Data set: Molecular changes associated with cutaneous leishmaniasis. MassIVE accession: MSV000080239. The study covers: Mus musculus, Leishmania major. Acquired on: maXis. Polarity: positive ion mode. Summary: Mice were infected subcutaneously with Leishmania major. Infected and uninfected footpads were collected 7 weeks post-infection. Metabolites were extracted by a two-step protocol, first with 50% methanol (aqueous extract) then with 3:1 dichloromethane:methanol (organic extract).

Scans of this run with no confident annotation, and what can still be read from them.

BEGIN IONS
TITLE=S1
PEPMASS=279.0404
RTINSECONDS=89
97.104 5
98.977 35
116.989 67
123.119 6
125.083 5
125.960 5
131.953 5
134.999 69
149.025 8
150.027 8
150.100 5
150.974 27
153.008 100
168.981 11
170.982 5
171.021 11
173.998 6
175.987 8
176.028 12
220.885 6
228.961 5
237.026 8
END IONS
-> Losses from the precursor: C6H10O5 to 116.989, C6H12O6 to 98.977.

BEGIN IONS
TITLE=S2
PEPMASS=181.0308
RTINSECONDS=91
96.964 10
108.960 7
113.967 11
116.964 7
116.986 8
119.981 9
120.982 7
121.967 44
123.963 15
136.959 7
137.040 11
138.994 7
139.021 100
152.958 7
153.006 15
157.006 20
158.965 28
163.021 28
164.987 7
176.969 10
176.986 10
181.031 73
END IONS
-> Losses from the precursor: H2O to 163.021, C2H2O to 139.021, CO2 to 137.040.

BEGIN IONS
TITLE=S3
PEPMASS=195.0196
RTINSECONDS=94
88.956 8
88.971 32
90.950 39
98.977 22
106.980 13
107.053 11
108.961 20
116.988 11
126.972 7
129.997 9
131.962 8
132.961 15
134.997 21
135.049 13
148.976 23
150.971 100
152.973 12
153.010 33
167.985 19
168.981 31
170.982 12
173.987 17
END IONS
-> Reads as inorganic or metal-containing ion.

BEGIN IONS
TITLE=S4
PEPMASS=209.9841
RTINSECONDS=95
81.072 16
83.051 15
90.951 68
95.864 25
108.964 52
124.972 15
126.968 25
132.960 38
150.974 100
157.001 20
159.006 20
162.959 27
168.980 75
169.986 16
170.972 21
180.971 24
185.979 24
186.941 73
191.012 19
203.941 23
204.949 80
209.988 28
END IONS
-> Unassigned.

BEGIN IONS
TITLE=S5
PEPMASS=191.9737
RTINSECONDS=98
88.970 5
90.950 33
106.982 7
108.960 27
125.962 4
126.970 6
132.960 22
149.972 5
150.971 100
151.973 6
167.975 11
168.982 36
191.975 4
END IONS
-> Reads as inorganic or metal-containing ion.

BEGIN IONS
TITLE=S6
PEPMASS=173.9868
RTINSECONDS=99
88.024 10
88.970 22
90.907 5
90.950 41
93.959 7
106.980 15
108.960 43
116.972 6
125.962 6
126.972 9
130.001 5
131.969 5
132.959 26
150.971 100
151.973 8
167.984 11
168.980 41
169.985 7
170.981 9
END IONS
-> Reads as inorganic or metal-containing ion.

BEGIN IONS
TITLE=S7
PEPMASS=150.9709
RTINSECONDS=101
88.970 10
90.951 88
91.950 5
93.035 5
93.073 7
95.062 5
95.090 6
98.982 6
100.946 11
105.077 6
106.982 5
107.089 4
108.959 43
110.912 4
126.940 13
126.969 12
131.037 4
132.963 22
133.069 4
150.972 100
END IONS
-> Losses from the precursor: C2H2O to 108.959, C2H4O2 to 90.951.

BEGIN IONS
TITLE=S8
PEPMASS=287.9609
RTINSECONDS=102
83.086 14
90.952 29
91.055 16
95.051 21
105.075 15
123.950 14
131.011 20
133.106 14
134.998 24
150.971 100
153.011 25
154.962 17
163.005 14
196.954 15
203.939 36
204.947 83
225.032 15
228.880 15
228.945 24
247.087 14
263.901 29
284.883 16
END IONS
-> No confident match or formula.

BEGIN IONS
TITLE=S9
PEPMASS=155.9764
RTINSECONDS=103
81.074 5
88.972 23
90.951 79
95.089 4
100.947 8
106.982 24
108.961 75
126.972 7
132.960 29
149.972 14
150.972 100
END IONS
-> Reads as inorganic or metal-containing ion.

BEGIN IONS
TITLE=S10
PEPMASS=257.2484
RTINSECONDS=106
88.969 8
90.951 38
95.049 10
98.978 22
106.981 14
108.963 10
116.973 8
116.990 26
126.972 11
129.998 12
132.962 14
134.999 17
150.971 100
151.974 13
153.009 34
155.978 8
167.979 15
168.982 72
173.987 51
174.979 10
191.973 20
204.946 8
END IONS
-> Reads as inorganic or metal-containing ion.

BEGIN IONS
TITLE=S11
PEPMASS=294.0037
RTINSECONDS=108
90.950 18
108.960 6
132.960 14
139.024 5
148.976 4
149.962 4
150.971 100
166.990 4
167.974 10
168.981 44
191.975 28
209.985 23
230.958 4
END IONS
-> Reads as inorganic or metal-containing ion.

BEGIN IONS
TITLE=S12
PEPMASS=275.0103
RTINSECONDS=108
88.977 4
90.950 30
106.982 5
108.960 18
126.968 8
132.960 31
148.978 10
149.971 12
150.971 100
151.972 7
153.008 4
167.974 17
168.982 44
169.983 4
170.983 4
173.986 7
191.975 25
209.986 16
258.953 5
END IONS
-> Reads as inorganic or metal-containing ion.

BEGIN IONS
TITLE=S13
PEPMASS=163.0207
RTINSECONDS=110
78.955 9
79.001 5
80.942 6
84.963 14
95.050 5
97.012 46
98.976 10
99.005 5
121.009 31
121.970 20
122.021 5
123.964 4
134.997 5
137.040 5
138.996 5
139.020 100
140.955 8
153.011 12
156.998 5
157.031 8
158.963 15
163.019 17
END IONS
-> Losses from the precursor: C2H2O to 121.009. Tentative formulas, best first: C9H7OS+ (35% of fragment height). Under C9H7OS+: assigned ions: 121.009 C7H5S+, 97.012 C5H5S+.

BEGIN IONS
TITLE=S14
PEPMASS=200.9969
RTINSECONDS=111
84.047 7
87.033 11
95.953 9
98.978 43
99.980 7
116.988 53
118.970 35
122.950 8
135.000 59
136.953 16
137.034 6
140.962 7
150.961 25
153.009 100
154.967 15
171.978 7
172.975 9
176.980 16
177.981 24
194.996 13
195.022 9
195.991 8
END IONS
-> Tentative formulas, best first: C7H6O5P+ (41% of fragment height).

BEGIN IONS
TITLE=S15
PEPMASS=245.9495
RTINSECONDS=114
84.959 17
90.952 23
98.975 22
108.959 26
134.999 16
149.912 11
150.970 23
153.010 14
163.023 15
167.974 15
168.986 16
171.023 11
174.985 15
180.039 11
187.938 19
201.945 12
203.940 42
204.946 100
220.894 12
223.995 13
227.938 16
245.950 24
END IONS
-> Losses from the precursor: H2O to 227.938, C2H2O to 203.940.

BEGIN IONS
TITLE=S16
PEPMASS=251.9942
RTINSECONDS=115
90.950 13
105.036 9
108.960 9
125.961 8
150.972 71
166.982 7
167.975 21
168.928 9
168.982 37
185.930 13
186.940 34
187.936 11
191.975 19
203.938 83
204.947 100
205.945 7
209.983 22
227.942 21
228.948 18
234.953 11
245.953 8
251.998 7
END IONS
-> Reads as inorganic or metal-containing ion.

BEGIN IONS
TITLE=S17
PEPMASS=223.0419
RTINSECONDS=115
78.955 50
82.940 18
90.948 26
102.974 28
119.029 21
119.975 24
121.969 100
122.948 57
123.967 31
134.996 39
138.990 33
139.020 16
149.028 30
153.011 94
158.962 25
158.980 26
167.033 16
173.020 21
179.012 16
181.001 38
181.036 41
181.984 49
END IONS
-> Not annotated.

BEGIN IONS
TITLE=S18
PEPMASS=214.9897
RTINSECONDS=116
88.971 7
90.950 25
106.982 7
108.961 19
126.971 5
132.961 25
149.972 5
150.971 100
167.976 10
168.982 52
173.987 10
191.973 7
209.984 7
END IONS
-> Reads as inorganic or metal-containing ion.

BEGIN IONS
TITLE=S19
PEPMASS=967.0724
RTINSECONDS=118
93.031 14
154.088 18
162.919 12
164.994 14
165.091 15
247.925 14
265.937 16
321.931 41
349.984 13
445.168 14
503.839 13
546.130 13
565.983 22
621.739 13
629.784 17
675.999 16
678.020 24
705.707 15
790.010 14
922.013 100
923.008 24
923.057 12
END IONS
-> Losses from the precursor: C2H7N to 922.013.

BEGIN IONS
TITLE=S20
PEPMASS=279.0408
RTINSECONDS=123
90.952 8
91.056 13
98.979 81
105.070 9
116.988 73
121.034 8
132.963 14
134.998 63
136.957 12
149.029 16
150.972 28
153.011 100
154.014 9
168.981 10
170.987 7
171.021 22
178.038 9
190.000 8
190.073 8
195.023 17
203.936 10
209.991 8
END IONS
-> Losses from the precursor: C6H10O5 to 116.988, C6H12O6 to 98.979.

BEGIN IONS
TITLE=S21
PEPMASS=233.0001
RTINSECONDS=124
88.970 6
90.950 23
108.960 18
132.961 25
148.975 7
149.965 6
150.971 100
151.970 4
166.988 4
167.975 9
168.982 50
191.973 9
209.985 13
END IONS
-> Reads as inorganic or metal-containing ion.

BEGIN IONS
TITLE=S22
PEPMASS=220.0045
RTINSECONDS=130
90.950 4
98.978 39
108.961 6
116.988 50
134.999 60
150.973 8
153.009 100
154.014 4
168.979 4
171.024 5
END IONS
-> Tentative formulas, best first: C3H11NO6PS+ (71% of fragment height).
